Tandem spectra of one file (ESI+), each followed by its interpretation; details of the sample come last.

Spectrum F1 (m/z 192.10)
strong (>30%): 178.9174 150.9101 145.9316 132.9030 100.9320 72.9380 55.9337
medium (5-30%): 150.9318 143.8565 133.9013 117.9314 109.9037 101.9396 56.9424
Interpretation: Reads as inorganic or metal-containing ion. tR 1190 s.

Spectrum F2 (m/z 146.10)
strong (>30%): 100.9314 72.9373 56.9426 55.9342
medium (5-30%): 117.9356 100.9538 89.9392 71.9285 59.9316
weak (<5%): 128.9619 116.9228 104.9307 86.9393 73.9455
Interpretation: Reads as inorganic or metal-containing ion. tR 1190 s.

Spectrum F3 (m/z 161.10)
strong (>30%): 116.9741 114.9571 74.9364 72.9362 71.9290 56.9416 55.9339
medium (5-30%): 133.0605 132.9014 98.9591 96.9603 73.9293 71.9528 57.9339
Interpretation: Reads as inorganic or metal-containing ion. tR 1190 s.

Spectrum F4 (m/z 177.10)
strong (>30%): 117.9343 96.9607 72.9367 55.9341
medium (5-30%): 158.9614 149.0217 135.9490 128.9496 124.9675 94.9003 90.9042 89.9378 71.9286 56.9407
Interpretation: Reads as inorganic or metal-containing ion. tR 1190 s.

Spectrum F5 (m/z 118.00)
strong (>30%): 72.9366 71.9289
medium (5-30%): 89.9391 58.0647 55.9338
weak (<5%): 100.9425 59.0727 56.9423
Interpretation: Reads as inorganic or metal-containing ion. tR 1190 s.

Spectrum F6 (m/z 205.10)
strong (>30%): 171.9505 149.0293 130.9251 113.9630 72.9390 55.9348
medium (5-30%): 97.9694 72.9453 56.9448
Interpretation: Reads as inorganic or metal-containing ion. A better scan would help confirm this. tR 1190 s.

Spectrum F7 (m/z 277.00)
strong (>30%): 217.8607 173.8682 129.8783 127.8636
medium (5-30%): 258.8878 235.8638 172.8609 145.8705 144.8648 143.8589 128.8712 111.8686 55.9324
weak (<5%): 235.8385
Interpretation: Reads as inorganic or metal-containing ion. tR 1190 s.

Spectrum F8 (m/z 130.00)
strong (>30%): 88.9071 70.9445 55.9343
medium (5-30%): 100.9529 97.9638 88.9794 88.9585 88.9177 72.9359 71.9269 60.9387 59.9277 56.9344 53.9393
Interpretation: Reads as inorganic or metal-containing ion. tR 1191 s.

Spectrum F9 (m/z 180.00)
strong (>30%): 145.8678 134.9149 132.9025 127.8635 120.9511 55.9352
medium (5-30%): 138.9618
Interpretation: Reads as inorganic or metal-containing ion. A better scan would help confirm this. tR 1191 s.

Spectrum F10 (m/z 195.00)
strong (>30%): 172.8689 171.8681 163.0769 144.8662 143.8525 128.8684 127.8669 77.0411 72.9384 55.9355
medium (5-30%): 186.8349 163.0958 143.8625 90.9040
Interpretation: Reads as inorganic or metal-containing ion. A better scan would help confirm this. tR 1191 s.

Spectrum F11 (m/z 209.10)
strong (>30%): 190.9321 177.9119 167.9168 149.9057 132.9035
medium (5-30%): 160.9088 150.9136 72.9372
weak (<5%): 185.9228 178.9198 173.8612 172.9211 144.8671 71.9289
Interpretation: Reads as inorganic or metal-containing ion. tR 1191 s.

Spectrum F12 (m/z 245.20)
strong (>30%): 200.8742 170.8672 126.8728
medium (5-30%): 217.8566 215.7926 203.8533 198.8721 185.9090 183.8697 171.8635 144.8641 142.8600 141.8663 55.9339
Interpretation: Reads as inorganic or metal-containing ion. tR 1191 s.

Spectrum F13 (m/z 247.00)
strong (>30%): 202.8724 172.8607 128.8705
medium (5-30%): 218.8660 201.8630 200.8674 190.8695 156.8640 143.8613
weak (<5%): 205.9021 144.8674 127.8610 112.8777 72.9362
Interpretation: Reads as inorganic or metal-containing ion. tR 1191 s.

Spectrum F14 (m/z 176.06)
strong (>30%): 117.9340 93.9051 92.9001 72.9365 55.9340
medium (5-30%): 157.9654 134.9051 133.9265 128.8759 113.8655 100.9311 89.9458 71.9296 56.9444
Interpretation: Reads as inorganic or metal-containing ion. tR 1192 s.

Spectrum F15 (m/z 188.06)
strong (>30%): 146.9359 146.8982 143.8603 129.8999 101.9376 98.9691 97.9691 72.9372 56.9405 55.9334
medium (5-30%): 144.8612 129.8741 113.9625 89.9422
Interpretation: Reads as inorganic or metal-containing ion. A better scan would help confirm this. tR 1192 s.

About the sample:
Instrument: ABI Sciex 5600 TripleTOF
Study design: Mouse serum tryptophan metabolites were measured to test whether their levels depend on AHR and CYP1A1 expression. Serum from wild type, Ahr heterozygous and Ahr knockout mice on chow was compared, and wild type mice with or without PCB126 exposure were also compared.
Run type: standard
Sample: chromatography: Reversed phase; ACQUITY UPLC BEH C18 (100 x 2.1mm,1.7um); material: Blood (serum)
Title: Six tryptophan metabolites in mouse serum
